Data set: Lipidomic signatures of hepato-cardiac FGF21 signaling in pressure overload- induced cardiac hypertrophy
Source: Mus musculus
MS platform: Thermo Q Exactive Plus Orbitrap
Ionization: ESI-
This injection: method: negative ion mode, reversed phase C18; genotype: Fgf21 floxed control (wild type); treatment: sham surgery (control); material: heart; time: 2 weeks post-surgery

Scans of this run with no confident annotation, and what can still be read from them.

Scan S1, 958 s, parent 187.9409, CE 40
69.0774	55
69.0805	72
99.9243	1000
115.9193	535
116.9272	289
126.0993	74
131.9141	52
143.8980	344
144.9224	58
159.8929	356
Likely inorganic or metal-containing ion.

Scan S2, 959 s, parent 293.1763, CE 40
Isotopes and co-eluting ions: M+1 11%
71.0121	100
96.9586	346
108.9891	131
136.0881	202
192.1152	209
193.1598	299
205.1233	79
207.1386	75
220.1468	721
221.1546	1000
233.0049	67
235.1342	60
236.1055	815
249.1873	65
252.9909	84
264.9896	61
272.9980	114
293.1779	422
Candidate ion formulas, none certain: C17H25O4- (score 0.88, explains 54%). Assuming C17H25O4-: fragments: 235.1342 C14H19O3-, 221.1546 C14H21O2-, 207.1386 C13H19O2-, 205.1233 C13H17O2-, 193.1598 C13H21O-.

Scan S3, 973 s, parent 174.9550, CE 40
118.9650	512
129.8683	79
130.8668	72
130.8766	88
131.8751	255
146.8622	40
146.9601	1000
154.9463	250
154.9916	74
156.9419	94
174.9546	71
Likely inorganic or metal-containing ion.

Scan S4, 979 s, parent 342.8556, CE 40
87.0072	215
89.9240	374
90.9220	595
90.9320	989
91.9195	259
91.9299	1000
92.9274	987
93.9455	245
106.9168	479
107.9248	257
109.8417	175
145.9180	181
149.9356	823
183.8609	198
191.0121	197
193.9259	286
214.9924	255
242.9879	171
Likely inorganic or metal-containing ion.

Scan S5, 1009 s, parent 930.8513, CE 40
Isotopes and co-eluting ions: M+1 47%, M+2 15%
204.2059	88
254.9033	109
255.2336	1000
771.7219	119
Ion formula probably C59H112NO6-.
Assigned peaks: 255.2336 = C16H31O2-; 771.7219 = C51H95O4-

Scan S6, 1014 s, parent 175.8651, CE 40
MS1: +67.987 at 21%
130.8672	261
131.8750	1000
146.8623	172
Likely inorganic or metal-containing ion.

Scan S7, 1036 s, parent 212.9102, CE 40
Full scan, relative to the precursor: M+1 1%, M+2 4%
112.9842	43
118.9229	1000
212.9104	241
Likely inorganic or metal-containing ion.

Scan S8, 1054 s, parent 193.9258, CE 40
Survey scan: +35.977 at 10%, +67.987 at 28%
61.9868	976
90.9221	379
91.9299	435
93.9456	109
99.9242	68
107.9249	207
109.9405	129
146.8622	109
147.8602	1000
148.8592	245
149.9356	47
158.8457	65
Likely inorganic or metal-containing ion.

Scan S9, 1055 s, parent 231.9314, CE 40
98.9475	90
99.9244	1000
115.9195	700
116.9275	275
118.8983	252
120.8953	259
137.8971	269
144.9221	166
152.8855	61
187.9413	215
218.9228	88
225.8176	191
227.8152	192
Likely inorganic or metal-containing ion.

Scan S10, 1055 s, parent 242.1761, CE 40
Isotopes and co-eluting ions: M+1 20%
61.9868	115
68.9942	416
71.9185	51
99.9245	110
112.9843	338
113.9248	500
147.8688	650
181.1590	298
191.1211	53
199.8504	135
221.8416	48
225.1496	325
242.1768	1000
Ion formula probably C13H24NO3-. Some main peaks are unassigned, so the spectrum may be mixed.
